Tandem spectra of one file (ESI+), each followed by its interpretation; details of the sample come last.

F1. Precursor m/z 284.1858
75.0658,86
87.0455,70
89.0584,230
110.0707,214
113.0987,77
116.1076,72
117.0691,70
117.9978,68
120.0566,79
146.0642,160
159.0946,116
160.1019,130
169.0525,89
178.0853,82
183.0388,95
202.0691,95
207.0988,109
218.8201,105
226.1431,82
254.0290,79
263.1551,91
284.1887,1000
By mass alone: 110.0707 C5H8N3+. Often a marker: 110.0707 (histidine immonium); isomers are possible. No confident formula. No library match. RT 1.7 min.

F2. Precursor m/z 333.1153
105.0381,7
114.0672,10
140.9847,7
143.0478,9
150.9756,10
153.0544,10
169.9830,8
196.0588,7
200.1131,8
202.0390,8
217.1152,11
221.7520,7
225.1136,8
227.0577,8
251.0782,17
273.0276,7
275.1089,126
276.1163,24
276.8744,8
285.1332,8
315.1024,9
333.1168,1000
Tentative composition C12H22NaO9+. RT 1.8 min.
Fragment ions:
- 333.1168 = precursor
- 275.1089 = C10H20NaO7+
- 153.0544 = C8H9O3+

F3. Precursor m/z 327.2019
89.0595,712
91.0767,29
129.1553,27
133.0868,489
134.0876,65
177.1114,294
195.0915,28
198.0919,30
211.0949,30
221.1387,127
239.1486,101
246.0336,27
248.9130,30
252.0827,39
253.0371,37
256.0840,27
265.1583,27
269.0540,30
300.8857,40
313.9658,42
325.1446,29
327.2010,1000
[M+H]+ of C14H30O8, probably heptaethylene glycol, OCCOCCOCCOCCOCCOCCOCCO. A better scan would help confirm this. RT 1.9 min.
Fragment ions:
- 327.2010 = precursor
- 239.1486 = C10H23O6+
- 221.1387 = C10H21O5+
- 177.1114 = C8H17O4+
- 89.0595 = C4H9O2+
Chance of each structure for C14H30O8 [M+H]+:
- heptaethylene glycol, OCCOCCOCCOCCOCCOCCOCCO, p=88%
- not listed, p=12%

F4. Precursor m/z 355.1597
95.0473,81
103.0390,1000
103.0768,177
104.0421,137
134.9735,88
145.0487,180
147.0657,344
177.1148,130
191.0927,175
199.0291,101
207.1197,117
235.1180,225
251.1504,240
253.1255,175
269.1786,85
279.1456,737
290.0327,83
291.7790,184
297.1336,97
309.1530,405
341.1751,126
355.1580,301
Ion C14H27O10+, likely [M+H]+ of C14H26O10; structure open. RT 1.9 min.

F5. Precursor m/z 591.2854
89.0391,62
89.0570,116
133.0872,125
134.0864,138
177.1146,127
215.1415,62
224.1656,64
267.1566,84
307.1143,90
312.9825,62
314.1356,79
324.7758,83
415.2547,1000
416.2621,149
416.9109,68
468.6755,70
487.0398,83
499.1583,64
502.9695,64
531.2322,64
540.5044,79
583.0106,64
Tentative composition C24H47O16+. A better scan would help confirm this. RT 2.0 min.

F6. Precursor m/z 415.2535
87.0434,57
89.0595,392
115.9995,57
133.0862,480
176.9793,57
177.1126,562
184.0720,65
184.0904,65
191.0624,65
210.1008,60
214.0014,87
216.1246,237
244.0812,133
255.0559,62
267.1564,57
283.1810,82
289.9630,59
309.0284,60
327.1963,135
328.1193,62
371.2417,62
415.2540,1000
[M+H]+ of C18H38O10, probably Nonaethylene glycol, OCCOCCOCCOCCOCCOCCOCCOCCOCCO. Class: Organooxygen compounds. RT 2.2 min.
Fragment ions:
- 415.2540 = precursor
- 184.0720 = C9H12O4+•
- 177.1126 = C8H17O4+
- 133.0862 = C6H13O3+
- 89.0595 = C4H9O2+
- 87.0434 = C4H7O2+
Chance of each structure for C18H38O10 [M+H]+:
- Nonaethylene glycol, OCCOCCOCCOCCOCCOCCOCCOCCOCCO, p=80%
- OCCOCCOCCOCC(COCCO)COCCOCCOCCO, p=6%
- OCCOCCOCCOCCOCCOCC(O)CCC(CO)(CO)CO, p=3%
- not listed, p=11%

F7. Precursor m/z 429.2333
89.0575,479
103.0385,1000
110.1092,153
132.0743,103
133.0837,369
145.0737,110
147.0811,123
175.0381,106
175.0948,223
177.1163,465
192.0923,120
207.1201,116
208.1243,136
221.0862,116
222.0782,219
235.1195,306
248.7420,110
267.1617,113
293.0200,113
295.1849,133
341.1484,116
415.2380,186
Tentative composition C18H37O11+. RT 2.2 min.

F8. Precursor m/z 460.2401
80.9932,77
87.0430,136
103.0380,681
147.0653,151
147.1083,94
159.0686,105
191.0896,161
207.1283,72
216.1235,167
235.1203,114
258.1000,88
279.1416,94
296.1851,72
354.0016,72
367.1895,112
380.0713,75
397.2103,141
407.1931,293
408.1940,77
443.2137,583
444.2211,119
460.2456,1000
Mass differences fit NH3 to 443.2137. By mass alone: 147.0653 C6H11O4+. No confident formula. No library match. RT 2.3 min.

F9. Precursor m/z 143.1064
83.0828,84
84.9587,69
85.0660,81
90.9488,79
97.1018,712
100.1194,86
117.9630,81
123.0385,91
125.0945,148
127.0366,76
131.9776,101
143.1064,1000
Ion formula C8H15O2+; adduct and structure open. May be an in-source fragment. RT 2.3 min.

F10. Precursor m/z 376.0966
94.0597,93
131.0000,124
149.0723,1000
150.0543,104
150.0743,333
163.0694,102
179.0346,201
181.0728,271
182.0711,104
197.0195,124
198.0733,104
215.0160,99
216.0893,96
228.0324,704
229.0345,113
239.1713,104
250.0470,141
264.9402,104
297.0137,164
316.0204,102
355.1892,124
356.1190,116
Tentative composition C17H18N3O5S+. RT 2.4 min.

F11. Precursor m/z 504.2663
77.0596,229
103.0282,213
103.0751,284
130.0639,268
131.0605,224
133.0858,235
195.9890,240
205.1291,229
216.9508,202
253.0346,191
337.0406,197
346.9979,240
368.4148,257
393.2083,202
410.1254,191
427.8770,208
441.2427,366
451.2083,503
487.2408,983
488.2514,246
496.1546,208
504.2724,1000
By mass alone: 133.0858 C6H13O3+, 131.0605 C8H7N2+, 103.0751 C5H11O2+, 77.0596 C3H9O2+. Often a marker: 133.0858 (polyethylene glycol unit); isomers are possible. No confident formula. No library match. RT 2.4 min.

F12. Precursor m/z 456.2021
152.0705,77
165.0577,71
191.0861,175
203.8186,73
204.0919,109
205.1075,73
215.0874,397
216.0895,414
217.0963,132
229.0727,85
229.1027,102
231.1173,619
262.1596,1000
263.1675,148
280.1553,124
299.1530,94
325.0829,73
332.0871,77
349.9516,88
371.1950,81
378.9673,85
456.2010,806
Ion C25H30NO7+, likely [M+H]+ of C25H29NO7; structure open. RT 2.5 min.
Fragment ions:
- 456.2010 = precursor
- 262.1596 = C19H20N+
- 231.1173 = C18H15+
- 205.1075 = C9H17O5+
- 191.0861 = C15H11+
- 152.0705 = C8H10NO2+
Chance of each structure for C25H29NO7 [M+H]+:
- CNCCC=C1c2ccccc2CC(OC2OC(C(=O)O)C(O)C(O)C2O)c2ccccc21, p=22%
- CN(CCC=C1c2ccccc2CC(O)c2ccccc21)C1OC(C(=O)O)C(O)C(O)C1O, p=15%
- not listed, p=63%

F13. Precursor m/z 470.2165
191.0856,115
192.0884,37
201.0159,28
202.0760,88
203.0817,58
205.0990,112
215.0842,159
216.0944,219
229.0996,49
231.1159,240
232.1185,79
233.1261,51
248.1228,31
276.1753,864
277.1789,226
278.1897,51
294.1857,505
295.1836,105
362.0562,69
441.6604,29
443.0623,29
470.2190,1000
Ion C26H32NO7+, likely [M+H]+ of C26H31NO7; structure open. RT 2.5 min.

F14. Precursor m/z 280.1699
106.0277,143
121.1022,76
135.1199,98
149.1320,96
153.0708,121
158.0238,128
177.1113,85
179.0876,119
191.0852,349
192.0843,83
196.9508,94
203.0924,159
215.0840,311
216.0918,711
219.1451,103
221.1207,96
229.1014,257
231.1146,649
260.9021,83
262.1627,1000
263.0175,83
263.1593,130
Ion formula C19H22NO+; adduct and structure open. RT 2.9 min.

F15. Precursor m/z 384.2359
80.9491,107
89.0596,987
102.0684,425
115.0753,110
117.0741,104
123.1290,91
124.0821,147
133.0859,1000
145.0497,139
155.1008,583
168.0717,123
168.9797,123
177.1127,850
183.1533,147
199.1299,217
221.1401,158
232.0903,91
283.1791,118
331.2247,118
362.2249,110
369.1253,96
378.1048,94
By mass alone: 145.0497 C6H9O4+, 133.0859 C6H13O3+, 115.0753 C6H11O2+, 89.0596 C4H9O2+. Often a marker: 133.0859 (polyethylene glycol unit), 89.0596 (polyethylene glycol unit); isomers are possible. No confident formula. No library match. RT 3.1 min.

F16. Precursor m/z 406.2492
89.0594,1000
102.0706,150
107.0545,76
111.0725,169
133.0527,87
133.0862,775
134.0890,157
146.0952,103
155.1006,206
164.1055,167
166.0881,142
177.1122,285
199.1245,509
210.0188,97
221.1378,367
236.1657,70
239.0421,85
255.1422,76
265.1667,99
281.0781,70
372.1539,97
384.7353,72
By mass alone: 133.0862 C6H13O3+, 89.0594 C4H9O2+. Often a marker: 133.0862 (polyethylene glycol unit), 89.0594 (polyethylene glycol unit); isomers are possible. No confident formula. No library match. RT 3.2 min.

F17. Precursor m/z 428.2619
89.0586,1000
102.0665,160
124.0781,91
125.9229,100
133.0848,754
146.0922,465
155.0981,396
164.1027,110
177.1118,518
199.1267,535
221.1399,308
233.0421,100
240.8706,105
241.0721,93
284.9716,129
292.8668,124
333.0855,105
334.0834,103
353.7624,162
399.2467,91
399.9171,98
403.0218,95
By mass alone: 146.0922 C5H12N3O2+, 102.0665 C3H8N3O+. No confident formula. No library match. RT 3.3 min.

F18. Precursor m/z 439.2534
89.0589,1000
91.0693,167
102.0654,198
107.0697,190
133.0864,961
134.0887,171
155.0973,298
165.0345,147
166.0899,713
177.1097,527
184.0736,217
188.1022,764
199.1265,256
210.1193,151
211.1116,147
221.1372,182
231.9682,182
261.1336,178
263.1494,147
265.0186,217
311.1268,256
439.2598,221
By mass alone: 107.0697 C4H11O3+. No confident formula. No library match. RT 3.3 min.

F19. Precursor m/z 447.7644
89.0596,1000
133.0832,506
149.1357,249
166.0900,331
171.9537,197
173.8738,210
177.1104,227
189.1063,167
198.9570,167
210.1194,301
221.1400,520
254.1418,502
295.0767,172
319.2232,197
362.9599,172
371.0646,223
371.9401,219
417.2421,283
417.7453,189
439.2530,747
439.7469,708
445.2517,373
By mass alone: 89.0596 C4H9O2+. Often a marker: 89.0596 (polyethylene glycol unit); isomers are possible. No confident formula. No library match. RT 3.3 min.

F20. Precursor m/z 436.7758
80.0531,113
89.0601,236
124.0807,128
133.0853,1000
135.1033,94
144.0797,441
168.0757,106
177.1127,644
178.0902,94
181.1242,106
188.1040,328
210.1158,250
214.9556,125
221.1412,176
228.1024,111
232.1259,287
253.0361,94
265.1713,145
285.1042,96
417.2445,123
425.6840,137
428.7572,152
By mass alone: 133.0853 C6H13O3+, 89.0601 C4H9O2+. Often a marker: 133.0853 (polyethylene glycol unit), 89.0601 (polyethylene glycol unit); isomers are possible. No confident formula. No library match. RT 3.3 min.

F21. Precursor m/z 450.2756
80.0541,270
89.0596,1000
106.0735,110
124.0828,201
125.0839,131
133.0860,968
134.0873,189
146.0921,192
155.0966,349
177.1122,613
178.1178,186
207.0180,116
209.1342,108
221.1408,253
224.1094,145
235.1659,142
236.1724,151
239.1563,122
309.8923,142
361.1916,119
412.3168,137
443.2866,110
By mass alone: 146.0921 C5H12N3O2+, 133.0860 C6H13O3+, 89.0596 C4H9O2+. Often a marker: 133.0860 (polyethylene glycol unit), 89.0596 (polyethylene glycol unit); isomers are possible. No confident formula. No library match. RT 3.4 min.

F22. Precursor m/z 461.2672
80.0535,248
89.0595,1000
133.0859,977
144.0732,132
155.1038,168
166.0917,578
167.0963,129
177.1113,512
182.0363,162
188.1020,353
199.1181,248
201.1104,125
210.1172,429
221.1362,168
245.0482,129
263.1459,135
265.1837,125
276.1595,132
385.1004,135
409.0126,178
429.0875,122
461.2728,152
By mass alone: 133.0859 C6H13O3+, 89.0595 C4H9O2+. Often a marker: 133.0859 (polyethylene glycol unit), 89.0595 (polyethylene glycol unit); isomers are possible. No confident formula. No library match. RT 3.4 min.

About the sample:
Organism or sample type: Homo sapiens
MS platform: maXis 4G
Preparation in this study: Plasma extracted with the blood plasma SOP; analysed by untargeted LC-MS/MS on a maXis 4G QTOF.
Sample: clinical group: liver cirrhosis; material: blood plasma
Dataset: Nobel twin study blood plasma
MassIVE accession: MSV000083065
